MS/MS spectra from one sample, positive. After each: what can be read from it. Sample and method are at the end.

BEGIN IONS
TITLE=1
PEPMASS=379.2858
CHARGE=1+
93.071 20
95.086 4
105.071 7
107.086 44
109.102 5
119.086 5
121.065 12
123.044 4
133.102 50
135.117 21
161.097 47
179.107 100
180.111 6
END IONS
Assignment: Fragments with one fitting formula: 121.065 C8H9O+, 107.086 C8H11+, 105.071 C8H9+, 93.071 C7H9+. No formula scored well. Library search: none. Retention time: 464 s.

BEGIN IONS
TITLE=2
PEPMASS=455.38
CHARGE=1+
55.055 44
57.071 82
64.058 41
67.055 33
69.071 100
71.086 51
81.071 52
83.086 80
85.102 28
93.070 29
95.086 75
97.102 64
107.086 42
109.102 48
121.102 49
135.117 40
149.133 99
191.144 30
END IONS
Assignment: Fragments with one fitting formula: 109.102 C8H13+, 97.102 C7H13+, 95.086 C7H11+, 83.086 C6H11+, 81.071 C6H9+, 71.086 C5H11+, 69.071 C5H9+, 57.071 C4H9+. No formula scored well. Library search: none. Retention time: 465 s.

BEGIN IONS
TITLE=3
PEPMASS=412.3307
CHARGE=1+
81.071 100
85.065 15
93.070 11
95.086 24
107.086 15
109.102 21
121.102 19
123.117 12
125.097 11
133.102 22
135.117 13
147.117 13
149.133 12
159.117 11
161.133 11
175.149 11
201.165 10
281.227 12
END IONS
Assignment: Ion formula probably C28H43O2+. What was isolated is the M+1 isotope of that ion. Retention time: 465 s.

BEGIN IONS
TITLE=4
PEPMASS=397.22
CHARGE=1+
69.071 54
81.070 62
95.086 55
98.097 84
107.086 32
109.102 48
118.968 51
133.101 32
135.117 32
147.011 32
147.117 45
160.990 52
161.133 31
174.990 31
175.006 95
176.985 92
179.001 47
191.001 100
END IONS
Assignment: Fragments with one fitting formula: 109.102 C8H13+, 107.086 C8H11+, 98.097 C6H12N+, 95.086 C7H11+, 81.070 C6H9+, 69.071 C5H9+. No formula scored well. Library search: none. Retention time: 465 s.

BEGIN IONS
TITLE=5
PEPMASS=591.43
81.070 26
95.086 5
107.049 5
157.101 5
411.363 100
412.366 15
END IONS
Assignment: Fragments with one fitting formula: 95.086 C7H11+, 81.070 C6H9+. No formula scored well. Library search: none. Retention time: 465 s.

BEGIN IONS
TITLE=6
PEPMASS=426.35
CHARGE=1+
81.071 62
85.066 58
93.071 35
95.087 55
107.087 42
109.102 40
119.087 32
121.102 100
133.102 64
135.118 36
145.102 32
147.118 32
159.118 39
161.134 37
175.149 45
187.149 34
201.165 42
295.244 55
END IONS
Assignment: Fragments with one fitting formula: 119.087 C9H11+, 109.102 C8H13+, 107.087 C8H11+, 95.087 C7H11+, 93.071 C7H9+, 85.066 C5H9O+, 81.071 C6H9+. No formula scored well. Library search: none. Retention time: 466 s.

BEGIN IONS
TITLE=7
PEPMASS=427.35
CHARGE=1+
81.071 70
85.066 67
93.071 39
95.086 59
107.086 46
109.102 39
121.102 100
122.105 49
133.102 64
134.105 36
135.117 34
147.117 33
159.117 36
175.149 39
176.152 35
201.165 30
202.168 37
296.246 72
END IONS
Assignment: Fragments with one fitting formula: 109.102 C8H13+, 107.086 C8H11+, 95.086 C7H11+, 93.071 C7H9+, 85.066 C5H9O+, 81.071 C6H9+. No formula scored well. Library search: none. Retention time: 466 s.

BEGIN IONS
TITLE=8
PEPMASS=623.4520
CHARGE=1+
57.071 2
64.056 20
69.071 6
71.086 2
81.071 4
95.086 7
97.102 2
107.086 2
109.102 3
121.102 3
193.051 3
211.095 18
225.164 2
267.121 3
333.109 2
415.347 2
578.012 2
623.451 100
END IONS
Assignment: Fragments with one fitting formula: 109.102 C8H13+, 107.086 C8H11+, 97.102 C7H13+, 95.086 C7H11+, 81.071 C6H9+, 71.086 C5H11+, 69.071 C5H9+, 57.071 C4H9+. No formula scored well. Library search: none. Retention time: 467 s.

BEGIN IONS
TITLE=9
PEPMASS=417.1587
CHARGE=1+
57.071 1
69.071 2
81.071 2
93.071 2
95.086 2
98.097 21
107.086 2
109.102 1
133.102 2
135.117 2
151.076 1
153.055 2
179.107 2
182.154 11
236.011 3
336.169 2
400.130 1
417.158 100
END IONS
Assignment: Fragments with one fitting formula: 153.055 C8H9O3+, 107.086 C8H11+, 98.097 C6H12N+, 95.086 C7H11+, 93.071 C7H9+, 81.071 C6H9+, 69.071 C5H9+, 57.071 C4H9+. No formula scored well. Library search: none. Retention time: 468 s.

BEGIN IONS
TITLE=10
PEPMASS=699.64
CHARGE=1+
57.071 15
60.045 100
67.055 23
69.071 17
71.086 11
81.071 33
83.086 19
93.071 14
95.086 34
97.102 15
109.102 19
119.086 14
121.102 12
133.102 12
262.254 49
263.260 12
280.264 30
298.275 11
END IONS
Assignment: Fragments with one fitting formula: 109.102 C8H13+, 97.102 C7H13+, 95.086 C7H11+, 83.086 C6H11+, 81.071 C6H9+, 69.071 C5H9+, 67.055 C5H7+, 60.045 C2H6NO+. No formula scored well. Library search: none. Retention time: 468 s.

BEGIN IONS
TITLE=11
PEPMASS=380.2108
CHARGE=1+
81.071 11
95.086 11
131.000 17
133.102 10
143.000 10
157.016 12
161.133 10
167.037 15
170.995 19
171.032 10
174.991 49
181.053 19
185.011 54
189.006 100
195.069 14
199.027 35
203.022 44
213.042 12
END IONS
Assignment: Reads as metal adduct ion. Retention time: 469 s.

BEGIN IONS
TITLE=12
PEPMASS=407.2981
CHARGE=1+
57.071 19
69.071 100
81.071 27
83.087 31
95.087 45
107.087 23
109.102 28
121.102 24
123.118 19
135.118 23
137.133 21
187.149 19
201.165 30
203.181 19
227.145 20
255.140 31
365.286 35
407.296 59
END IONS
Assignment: Fragments with one fitting formula: 137.133 C10H17+, 109.102 C8H13+, 107.087 C8H11+, 95.087 C7H11+, 83.087 C6H11+, 81.071 C6H9+, 69.071 C5H9+, 57.071 C4H9+. No formula scored well. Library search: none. Retention time: 469 s.

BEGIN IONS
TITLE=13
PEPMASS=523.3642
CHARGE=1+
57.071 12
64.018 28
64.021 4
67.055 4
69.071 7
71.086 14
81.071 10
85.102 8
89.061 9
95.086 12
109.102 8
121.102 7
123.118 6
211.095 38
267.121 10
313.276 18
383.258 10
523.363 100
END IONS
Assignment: Fragments with one fitting formula: 109.102 C8H13+, 95.086 C7H11+, 89.061 C4H9O2+, 85.102 C6H13+, 81.071 C6H9+, 71.086 C5H11+, 64.018 C4H2N+, 57.071 C4H9+. No formula scored well. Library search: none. Retention time: 472 s.

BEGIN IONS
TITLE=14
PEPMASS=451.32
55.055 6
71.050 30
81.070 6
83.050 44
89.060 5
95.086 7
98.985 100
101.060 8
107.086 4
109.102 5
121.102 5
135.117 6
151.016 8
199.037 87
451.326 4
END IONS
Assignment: Fragments with one fitting formula: 101.060 C5H9O2+, 95.086 C7H11+, 83.050 C5H7O+, 81.070 C6H9+, 71.050 C4H7O+, 55.055 C4H7+. No formula scored well. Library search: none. Retention time: 475 s.

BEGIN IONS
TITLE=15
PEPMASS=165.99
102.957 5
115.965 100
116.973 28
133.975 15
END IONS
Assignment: Reads as inorganic or metal-containing ion. Retention time: 475 s.

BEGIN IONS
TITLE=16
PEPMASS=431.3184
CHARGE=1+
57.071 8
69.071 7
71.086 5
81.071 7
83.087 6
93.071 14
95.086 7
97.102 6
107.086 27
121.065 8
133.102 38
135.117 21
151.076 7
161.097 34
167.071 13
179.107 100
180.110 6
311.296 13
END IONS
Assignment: Fragments with one fitting formula: 121.065 C8H9O+, 107.086 C8H11+, 97.102 C7H13+, 95.086 C7H11+, 93.071 C7H9+, 81.071 C6H9+, 69.071 C5H9+, 57.071 C4H9+. No formula scored well. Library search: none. Retention time: 476 s.

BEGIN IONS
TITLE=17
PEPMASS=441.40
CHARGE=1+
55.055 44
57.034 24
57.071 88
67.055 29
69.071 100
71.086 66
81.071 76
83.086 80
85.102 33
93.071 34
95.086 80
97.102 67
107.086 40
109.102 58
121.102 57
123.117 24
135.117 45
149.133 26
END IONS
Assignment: Fragments with one fitting formula: 109.102 C8H13+, 97.102 C7H13+, 95.086 C7H11+, 83.086 C6H11+, 81.071 C6H9+, 71.086 C5H11+, 69.071 C5H9+, 57.071 C4H9+. No formula scored well. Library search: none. Retention time: 476 s.

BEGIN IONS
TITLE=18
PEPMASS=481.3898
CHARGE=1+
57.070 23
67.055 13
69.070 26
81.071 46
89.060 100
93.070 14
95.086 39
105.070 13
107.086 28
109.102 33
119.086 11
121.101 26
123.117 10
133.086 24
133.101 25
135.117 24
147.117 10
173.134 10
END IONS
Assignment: Fragments with one fitting formula: 109.102 C8H13+, 107.086 C8H11+, 95.086 C7H11+, 93.070 C7H9+, 89.060 C4H9O2+, 81.071 C6H9+, 69.070 C5H9+, 57.070 C4H9+. No formula scored well. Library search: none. Retention time: 477 s.

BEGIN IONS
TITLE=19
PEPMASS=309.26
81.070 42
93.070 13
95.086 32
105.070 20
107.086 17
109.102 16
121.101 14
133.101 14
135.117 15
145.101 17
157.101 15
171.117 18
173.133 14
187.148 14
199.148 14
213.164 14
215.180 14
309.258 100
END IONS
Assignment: Fragments with one fitting formula: 157.101 C12H13+, 109.102 C8H13+, 107.086 C8H11+, 105.070 C8H9+, 95.086 C7H11+, 93.070 C7H9+, 81.070 C6H9+. No formula scored well. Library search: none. Retention time: 478 s.

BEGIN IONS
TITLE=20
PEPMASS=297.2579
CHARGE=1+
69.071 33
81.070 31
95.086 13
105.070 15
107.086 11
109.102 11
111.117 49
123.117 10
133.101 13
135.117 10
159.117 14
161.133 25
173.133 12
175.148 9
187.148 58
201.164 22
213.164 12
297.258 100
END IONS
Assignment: Fragments with one fitting formula: 111.117 C8H15+, 109.102 C8H13+, 107.086 C8H11+, 105.070 C8H9+, 95.086 C7H11+, 81.070 C6H9+, 69.071 C5H9+. No formula scored well. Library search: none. Retention time: 478 s.

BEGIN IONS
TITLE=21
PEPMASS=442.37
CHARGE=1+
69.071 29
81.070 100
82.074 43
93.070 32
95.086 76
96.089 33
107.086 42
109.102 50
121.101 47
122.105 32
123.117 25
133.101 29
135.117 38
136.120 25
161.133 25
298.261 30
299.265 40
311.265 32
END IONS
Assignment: Fragments with one fitting formula: 109.102 C8H13+, 107.086 C8H11+, 95.086 C7H11+, 93.070 C7H9+, 81.070 C6H9+, 69.071 C5H9+. No formula scored well. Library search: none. Retention time: 478 s.

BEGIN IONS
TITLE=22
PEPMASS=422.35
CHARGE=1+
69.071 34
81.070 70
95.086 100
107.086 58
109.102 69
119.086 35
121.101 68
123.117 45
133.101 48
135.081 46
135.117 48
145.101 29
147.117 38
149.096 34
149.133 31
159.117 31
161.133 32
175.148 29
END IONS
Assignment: Fragments with one fitting formula: 119.086 C9H11+, 109.102 C8H13+, 107.086 C8H11+, 95.086 C7H11+, 81.070 C6H9+, 69.071 C5H9+. No formula scored well. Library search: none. Retention time: 479 s.

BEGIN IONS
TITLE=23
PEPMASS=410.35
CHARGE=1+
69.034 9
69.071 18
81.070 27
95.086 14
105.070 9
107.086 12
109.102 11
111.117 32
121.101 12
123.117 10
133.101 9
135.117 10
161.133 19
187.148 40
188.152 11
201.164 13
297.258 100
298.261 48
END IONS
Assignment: Ion formula probably C29H45O+. What was isolated is the M+1 isotope of that ion. Retention time: 479 s.

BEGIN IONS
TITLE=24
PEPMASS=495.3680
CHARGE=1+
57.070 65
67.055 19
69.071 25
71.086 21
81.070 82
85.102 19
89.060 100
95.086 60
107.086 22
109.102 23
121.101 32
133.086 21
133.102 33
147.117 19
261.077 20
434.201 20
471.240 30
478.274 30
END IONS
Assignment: Fragments with one fitting formula: 109.102 C8H13+, 107.086 C8H11+, 95.086 C7H11+, 89.060 C4H9O2+, 81.070 C6H9+, 71.086 C5H11+, 69.071 C5H9+, 57.070 C4H9+. No formula scored well. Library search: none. Retention time: 479 s.

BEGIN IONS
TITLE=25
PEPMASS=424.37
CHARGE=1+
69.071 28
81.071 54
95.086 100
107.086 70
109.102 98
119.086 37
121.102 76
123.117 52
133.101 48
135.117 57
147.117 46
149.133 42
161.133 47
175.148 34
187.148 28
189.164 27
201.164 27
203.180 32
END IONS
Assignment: Fragments with one fitting formula: 119.086 C9H11+, 109.102 C8H13+, 107.086 C8H11+, 95.086 C7H11+, 81.071 C6H9+, 69.071 C5H9+. No formula scored well. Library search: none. Retention time: 480 s.

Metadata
Source: Euphorbiaceae
Acquired on: Q-Exactive Plus
Study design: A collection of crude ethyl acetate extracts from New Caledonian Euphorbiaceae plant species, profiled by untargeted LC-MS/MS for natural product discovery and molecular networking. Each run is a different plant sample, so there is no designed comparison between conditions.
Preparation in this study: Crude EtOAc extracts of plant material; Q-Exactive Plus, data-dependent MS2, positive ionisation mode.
Extract: ethyl acetate
Setting: New Caledonia
Method: Q-Exactive Plus, ddMS2, positive mode
Material: plant crude extract
Data set: New Caledonian Euphorbiaceae part1
